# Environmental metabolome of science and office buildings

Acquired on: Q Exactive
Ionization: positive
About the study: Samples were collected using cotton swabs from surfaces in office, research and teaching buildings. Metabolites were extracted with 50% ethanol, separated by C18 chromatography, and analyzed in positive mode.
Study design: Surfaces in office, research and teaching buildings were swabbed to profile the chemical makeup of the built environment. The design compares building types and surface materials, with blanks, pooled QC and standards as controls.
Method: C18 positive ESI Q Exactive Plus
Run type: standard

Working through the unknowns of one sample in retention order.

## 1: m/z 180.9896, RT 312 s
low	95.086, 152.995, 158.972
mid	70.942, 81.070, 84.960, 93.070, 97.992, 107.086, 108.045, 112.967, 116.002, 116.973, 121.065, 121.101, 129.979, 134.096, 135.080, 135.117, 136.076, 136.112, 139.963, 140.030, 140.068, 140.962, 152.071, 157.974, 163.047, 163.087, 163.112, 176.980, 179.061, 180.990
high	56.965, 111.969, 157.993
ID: Reads as calcium adduct ion (CaC3H6N2O3Na+).

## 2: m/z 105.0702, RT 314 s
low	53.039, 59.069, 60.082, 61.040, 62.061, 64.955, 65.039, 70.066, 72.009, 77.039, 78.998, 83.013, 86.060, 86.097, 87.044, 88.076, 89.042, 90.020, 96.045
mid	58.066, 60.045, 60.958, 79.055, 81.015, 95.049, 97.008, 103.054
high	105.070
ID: Tentative composition C8H9+.

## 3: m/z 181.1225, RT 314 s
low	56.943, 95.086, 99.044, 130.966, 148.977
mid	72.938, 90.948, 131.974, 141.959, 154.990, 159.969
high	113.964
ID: Tentative composition C11H17O2+. This scan alone may not settle the call. Some main peaks are unassigned, so the spectrum may be mixed.

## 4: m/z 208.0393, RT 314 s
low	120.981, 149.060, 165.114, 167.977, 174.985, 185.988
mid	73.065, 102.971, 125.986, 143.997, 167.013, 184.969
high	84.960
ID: Reads as calcium adduct ion (CaC7H10N3O2+).

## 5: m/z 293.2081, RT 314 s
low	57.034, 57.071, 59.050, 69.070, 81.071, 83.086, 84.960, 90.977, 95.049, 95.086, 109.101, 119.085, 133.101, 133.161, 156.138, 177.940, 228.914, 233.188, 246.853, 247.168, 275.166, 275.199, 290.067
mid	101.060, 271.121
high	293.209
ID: Tentative composition C16H30NaO3+. Another ion of the same compound would help confirm this.
Peak assignments: m/z 293.209 C16H30NaO3+ precursor; m/z 275.199 C16H28NaO2+ (loss of H2O); m/z 247.168 C14H24NaO2+ (loss of C2H6O); m/z 233.188 C14H26NaO+ (loss of C2H4O2); m/z 133.101 C10H13+ (loss of C6H17NaO3); m/z 119.085 C9H11+ (loss of C7H19NaO3); m/z 109.101 C8H13+ (loss of C8H17NaO3); m/z 101.060 C5H9O2+ (loss of C11H21NaO); m/z 95.086 C7H11+ (loss of C9H19NaO3); m/z 95.049 C6H7O+ (loss of C10H23NaO2); m/z 83.086 C6H11+; m/z 81.071 C6H9+; m/z 69.070 C5H9+; m/z 59.050 C3H7O+; m/z 57.071 C4H9+; m/z 57.034 C3H5O+

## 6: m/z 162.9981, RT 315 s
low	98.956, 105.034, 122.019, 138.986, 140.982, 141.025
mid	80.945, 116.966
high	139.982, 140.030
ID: Reads as inorganic or metal-containing ion.

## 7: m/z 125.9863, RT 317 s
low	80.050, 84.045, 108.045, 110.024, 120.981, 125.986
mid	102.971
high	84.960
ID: Reads as calcium adduct ion (CaC3H4NO2+).

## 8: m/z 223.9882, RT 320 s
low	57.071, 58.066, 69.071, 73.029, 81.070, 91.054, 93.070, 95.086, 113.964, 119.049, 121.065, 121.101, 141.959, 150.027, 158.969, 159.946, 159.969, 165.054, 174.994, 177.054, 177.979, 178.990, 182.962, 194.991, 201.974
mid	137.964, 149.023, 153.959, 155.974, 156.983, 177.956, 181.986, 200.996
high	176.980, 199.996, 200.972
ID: Reads as inorganic or metal-containing ion.

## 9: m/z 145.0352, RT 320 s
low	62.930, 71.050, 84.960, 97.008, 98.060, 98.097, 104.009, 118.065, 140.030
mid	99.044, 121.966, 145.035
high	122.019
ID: No formula scored well. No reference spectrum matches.

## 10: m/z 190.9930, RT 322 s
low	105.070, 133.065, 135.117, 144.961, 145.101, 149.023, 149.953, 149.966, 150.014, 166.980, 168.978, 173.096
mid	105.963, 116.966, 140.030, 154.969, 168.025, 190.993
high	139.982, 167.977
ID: Reads as inorganic or metal-containing ion.

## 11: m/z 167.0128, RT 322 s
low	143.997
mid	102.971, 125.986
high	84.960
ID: Reads as inorganic or metal-containing ion.

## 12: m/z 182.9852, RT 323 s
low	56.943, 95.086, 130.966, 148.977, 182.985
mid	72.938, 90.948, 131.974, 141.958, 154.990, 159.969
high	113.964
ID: Reads as inorganic or metal-containing ion.

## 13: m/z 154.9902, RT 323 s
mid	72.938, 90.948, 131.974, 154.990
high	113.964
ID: Reads as inorganic or metal-containing ion.

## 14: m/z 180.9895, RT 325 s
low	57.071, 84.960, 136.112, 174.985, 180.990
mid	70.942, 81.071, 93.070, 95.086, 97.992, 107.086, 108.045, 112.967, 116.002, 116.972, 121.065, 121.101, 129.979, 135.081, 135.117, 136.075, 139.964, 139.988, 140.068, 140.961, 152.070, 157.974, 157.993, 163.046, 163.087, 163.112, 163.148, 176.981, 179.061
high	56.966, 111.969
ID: Reads as calcium adduct ion (CaC3H6N2O3Na+).

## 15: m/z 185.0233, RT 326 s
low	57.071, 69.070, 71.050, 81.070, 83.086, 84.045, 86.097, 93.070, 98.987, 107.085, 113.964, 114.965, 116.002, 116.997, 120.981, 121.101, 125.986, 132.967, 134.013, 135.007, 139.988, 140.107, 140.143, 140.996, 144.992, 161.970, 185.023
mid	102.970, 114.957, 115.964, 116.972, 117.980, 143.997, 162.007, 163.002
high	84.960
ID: Reads as inorganic or metal-containing ion.

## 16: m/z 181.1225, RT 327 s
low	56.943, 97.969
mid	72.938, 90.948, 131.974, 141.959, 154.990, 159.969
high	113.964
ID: Tentative composition C11H17O2+. This scan alone may not settle the call. Some main peaks are unassigned, so the spectrum may be mixed.
